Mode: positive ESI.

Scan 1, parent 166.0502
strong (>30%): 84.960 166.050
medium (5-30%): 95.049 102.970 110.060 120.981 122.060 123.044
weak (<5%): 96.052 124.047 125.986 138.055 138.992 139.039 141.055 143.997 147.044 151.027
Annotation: Ion formula C8H8NO3+; adduct and structure open. Possibly formed in the source. Elutes at 2.3 min.

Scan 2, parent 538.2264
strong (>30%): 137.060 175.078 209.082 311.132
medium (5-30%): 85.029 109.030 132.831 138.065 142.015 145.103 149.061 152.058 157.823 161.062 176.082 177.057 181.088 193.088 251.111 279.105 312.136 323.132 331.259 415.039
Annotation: Likely Dehydrodiconiferyl alcohol 4-O-beta-D-glucopyranoside, COc1cc(C2Oc3c(OC)cc(C=CCO)cc3C2CO)ccc1OC1OC(CO)C(O)C(O)C1O or a close isomer (C26H32O11, [M+NH4]+). (p = 0.81). Elutes at 2.5 min.
Peak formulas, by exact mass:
  85.029: C4H5O2+
  137.060: C8H9O2+
  177.057: C13H7N+•
  209.082: C11H13O4+
Chance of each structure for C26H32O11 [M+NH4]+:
  Dehydrodiconiferyl alcohol 4-O-beta-D-glucopyranoside, COc1cc(C2Oc3c(OC)cc(C=CCO)cc3C2CO)ccc1OC1OC(CO)C(O)C(O)C1O: 0.41
  Symplocosin, COc1cc(C2OCC3C(c4ccc(OC5OC(CO)C(O)C(O)C5O)c(OC)c4)OCC23)ccc1O: 0.12
  other: 0.47

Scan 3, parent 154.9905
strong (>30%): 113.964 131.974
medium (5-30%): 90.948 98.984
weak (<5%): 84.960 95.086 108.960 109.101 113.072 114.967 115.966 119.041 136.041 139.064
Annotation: Likely inorganic or metal-containing ion. (p = 0.80). Elutes at 2.6 min.

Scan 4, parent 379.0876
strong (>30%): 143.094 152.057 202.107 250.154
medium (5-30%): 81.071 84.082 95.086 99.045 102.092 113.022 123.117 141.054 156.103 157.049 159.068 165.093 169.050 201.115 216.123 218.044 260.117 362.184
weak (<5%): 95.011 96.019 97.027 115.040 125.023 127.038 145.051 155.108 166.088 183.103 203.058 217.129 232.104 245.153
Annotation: Fragments with one fitting formula: 123.117 C9H15+, 102.092 C5H12NO+, 95.086 C7H11+, 84.082 C5H10N+. Elutes at 2.5 min.

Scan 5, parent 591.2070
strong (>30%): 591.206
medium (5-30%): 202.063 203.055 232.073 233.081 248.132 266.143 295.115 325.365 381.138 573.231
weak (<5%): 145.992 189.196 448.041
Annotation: Ion formula probably C27H36NaO13+. A better scan would help confirm this. (p = 0.81). Elutes at 2.2 min.
Peak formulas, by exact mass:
  202.063: C12H10O3+•
  203.055: C8H11O6+
  232.073: C13H12O4+•
  233.081: C13H13O4+
  295.115: C13H20NaO6+
  591.206: C27H36NaO13+ (precursor)

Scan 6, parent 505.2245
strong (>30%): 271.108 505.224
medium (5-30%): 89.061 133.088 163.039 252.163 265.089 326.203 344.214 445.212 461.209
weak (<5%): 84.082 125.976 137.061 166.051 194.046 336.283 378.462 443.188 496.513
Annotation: Fragments with one fitting formula: 137.061 C8H9O2+, 89.061 C4H9O2+, 84.082 C5H10N+. Elutes at 2.2 min.

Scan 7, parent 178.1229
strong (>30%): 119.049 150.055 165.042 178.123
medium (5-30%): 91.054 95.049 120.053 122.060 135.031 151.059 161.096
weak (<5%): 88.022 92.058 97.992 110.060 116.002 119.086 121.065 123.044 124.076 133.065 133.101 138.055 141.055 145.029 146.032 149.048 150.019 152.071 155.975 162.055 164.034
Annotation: Likely formula C11H15NO ([M+H]+, ion C11H16NO+). Elutes at 2.3 min.

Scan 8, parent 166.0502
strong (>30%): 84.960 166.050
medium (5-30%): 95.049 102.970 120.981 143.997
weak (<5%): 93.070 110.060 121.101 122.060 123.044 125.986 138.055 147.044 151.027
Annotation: Ion formula C8H8NO3+; adduct and structure open. Possibly formed in the source. Some main peaks are unassigned, so the spectrum may be mixed. Elutes at 2.2 min.

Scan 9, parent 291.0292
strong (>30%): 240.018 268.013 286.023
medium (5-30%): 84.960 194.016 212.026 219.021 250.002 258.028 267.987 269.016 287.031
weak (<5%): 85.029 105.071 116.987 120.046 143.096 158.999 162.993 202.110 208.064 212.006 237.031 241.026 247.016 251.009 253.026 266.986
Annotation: Likely metal adduct ion. (p = 0.53). Elutes at 2.4 min.

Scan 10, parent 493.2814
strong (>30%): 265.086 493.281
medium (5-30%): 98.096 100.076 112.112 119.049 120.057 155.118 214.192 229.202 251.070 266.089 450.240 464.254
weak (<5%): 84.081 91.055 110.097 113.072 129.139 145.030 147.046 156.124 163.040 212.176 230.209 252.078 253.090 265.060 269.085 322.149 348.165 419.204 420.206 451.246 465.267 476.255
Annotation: [M+H]+ of C28H36N4O4; a weak lead is O=C1C2c3cc(ccc3OC2c2ccc(O)cc2)C2CC(O)=NCCCN1CCCCNCCCN2 or something close to it. Class: 2-arylbenzofuran flavonoids. (p = 0.52). Elutes at 2.3 min.
Peak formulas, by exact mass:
  84.081: C5H10N+
  98.096: C6H12N+
  100.076: C5H10NO+
  110.097: C7H12N+
  112.112: C7H14N+
  119.049: C8H7O+
  120.057: C8H8O+•
  129.139: C7H17N2+
  155.118: C8H15N2O+
  163.040: C9H7O3+
  212.176: C11H22N3O+
  214.192: C11H24N3O+
  229.202: C11H25N4O+
  251.070: C16H11O3+
  265.060: C15H9N2O3+
  265.086: C17H13O3+
  450.240: C26H32N3O4+ loss of C2H5N
  464.254: C27H34N3O4+ loss of CH3N
  476.255: C28H34N3O4+ loss of NH3
  493.281: C28H37N4O4+ (precursor)
Chance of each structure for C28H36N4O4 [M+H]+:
  O=C1C2c3cc(ccc3OC2c2ccc(O)cc2)C2CC(O)=NCCCN1CCCCNCCCN2: 0.35
  O=C1CC2NCCCNCCCCN(CCCN1)C(=O)C=Cc1ccc(O)c(c1)Oc1ccc2cc1: 0.12
  O=C1CC2NCCCNCCCCN(CCCN1)C(=O)C1c3c(cccc32)OC1c1ccc(O)cc1: 0.11
  O=C1CC2NCCCCNCCCN(CCCN1)C(=O)C1c3cc2ccc3OC1c1ccc(O)cc1: 0.06
  other: 0.36

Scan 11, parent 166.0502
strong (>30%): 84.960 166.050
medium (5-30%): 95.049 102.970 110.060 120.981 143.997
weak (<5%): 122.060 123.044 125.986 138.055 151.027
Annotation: Likely calcium adduct ion: CaC2H12N3O3+. (p = 0.59). Elutes at 2.6 min.

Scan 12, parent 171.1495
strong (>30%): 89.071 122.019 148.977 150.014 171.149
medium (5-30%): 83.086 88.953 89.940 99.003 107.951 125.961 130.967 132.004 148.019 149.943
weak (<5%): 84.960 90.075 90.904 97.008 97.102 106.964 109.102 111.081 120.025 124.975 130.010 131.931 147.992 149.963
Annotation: Ion formula probably C9H19N2O+. Another ion of the same compound would help confirm this. Some main peaks are unassigned, so the spectrum may be mixed. Elutes at 2.4 min.

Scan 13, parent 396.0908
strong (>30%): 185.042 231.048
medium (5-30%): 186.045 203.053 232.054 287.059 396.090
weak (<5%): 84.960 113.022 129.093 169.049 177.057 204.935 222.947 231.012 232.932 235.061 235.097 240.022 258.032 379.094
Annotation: Likely DIMBOA + O-Hex, COc1ccc2c(c1)OC(OC1OC(CO)C(O)C(O)C1O)C(=O)N2O or a close isomer (C15H19NO10, [M+Na]+). (p = 0.83). Elutes at 2.2 min.
Peak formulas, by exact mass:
  185.042: C6H10NaO5+
  203.053: C6H12NaO6+
  231.048: C7H12NaO7+
  396.090: C15H19NNaO10+ (precursor)
Chance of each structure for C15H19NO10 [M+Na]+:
  DIMBOA + O-Hex, COc1ccc2c(c1)OC(OC1OC(CO)C(O)C(O)C1O)C(=O)N2O: 0.83
  other: 0.17

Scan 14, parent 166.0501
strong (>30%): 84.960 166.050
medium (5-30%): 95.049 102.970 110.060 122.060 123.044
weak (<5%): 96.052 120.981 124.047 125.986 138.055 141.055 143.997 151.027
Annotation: Ion formula C8H8NO3+; adduct and structure open. Possibly formed in the source. Elutes at 2.4 min.

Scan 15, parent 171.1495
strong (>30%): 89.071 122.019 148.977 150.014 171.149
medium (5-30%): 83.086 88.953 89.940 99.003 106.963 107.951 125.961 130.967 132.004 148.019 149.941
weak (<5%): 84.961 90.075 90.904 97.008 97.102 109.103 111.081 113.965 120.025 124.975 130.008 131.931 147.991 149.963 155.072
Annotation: Ion formula probably C9H19N2O+. Another ion of the same compound would help confirm this. Some main peaks are unassigned, so the spectrum may be mixed. Elutes at 2.3 min.

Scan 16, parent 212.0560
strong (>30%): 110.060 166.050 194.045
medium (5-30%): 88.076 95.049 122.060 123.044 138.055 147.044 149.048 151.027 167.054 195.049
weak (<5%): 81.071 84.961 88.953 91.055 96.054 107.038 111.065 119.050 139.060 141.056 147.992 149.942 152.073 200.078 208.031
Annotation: [M+H]+ of C9H9NO5, probably DIMBOA, COc1ccc2c(c1)OC(O)C(=O)N2O. Class: Benzoxazines. (p = 0.79). Elutes at 2.3 min.
Peak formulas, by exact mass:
  95.049: C6H7O+
  110.060: C6H8NO+
  122.060: C7H8NO+ loss of C2H2O4
  123.044: C7H7O2+ loss of C2H3NO3
  138.055: C7H8NO2+ loss of C2H2O3
  166.050: C8H8NO3+ loss of CH2O2
  194.045: C9H8NO4+ loss of H2O
Chance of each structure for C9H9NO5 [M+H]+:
  DIMBOA, COc1ccc2c(c1)OC(O)C(=O)N2O: 0.79
  other: 0.21

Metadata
Organism: Zea mays
Instrument: Q-Exactive
Preparation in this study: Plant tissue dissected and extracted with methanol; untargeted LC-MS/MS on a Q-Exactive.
Run details: material: corn plant tissue; extract: methanol; treatment: untreated control
Project: Corn-Bacillus Interaction V
